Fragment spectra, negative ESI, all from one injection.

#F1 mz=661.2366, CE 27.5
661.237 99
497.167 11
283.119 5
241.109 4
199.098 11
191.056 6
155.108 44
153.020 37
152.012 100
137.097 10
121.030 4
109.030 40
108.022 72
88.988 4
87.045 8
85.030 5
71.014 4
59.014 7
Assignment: By mass alone: 155.108 C9H15O2-, 137.097 C9H13O-, 109.030 C6H5O2-, 87.045 C4H7O2-, 85.030 C4H5O2-, 59.014 C2H3O2-. Candidate ion formulas, none certain: C29H41O17- (score 0.49, explains 100%). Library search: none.

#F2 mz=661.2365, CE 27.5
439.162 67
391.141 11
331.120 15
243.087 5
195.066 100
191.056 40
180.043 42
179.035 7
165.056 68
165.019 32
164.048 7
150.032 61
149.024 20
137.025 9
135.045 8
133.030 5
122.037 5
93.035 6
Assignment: Candidate ion formulas, none certain: C29H41O17- (score 0.50, explains 98%). If right, neutral C29H42O17, [M-H]-. Assuming C29H41O17-: assigned ions: 439.162 C21H27O10-, 391.141 C20H23O8-, 331.120 C18H19O6-, 243.087 C11H15O6-, 195.066 C10H11O4-, 191.056 C7H11O6-, 179.035 C9H7O4-, 165.056 C9H9O3-, 165.019 C8H5O4-, 149.024 C8H5O3-, 137.025 C7H5O3-, 135.045 C8H7O2-, 133.030 C8H5O2-, 93.035 C6H5O-. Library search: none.

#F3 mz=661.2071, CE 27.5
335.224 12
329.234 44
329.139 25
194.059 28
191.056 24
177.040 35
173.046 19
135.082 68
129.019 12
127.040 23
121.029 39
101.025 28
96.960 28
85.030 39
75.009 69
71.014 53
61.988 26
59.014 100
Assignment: Candidate ion formulas, none certain: C39H33O10- (score 0.69, explains 91%). Assuming C39H33O10-: peaks explained: 329.139 C19H21O5-, 191.056 C7H11O6-, 177.040 C6H9O6-, 173.046 C7H9O5-, 135.082 C9H11O-, 129.019 C5H5O4-, 127.040 C6H7O3-, 121.029 C7H5O2-, 101.025 C4H5O3-, 85.030 C4H5O2-, 75.009 C2H3O3-, 71.014 C3H3O2-, 59.014 C2H3O2-. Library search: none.

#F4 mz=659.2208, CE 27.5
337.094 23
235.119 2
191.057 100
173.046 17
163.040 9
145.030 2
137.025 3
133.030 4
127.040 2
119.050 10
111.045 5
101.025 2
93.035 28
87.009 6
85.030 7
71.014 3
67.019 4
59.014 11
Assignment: Candidate ion formulas, none certain: C29H39O17- (score 0.55, explains 98%). If right, neutral C29H40O17, [M-H]-. Assuming C29H39O17-: assigned ions: 337.094 C16H17O8-, 191.057 C7H11O6-, 173.046 C7H9O5-, 163.040 C9H7O3-, 119.050 C8H7O-, 111.045 C6H7O2-, 93.035 C6H5O-, 87.009 C3H3O3-, 85.030 C4H5O2-, 67.019 C4H3O-, 59.014 C2H3O2-. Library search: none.

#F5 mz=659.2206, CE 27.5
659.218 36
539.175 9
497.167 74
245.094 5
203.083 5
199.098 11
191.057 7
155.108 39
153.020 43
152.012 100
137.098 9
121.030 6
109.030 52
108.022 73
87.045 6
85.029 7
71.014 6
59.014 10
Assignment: Likely formula C29H40O17 ([M-H]-, ion C29H39O17-).
Assigned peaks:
59.014 = C2H3O2-
71.014 = C3H3O2-
85.029 = C4H5O2-
87.045 = C4H7O2-
108.022 = C6H4O2-•
109.030 = C6H5O2-
121.030 = C7H5O2-
137.098 = C9H13O-
152.012 = C7H4O4-•
153.020 = C7H5O4-
155.108 = C9H15O2-
199.098 = C10H15O4-
497.167 = C23H29O12-
659.218 = C29H39O17- (precursor)

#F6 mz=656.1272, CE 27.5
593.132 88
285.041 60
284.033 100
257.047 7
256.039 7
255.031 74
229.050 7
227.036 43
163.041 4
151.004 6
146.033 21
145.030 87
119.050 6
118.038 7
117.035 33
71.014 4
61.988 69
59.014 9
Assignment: By mass alone: 59.014 C2H3O2-. Candidate ion formulas, none certain: C18H30N3O23- (score 0.12, explains 97%). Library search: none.

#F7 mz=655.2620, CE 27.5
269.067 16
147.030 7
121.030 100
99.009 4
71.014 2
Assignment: By mass alone: 147.030 C5H7O5-. Candidate ion formulas, none certain: C31H43O15- (score 0.45, explains 100%). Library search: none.

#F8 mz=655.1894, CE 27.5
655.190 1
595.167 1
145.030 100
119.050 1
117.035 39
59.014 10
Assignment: Tentatively CC(=O)OCC1OC(CO)(OC2OC(COC(C)=O)C(OC(C)=O)C(OC(C)=O)C2O)C(OC(=O)C=Cc2ccc(O)cc2)C1O or a related isomer (C29H36O17, [M-H]-). Class: Carboxylic acids and derivatives.
Assigned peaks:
59.014 = C2H3O2-
117.035 = C8H5O-
145.030 = C9H5O2-
655.190 = C29H35O17- (precursor)

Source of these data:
Study organism: Prunus persica
Acquired on: Q Exactive
Dataset: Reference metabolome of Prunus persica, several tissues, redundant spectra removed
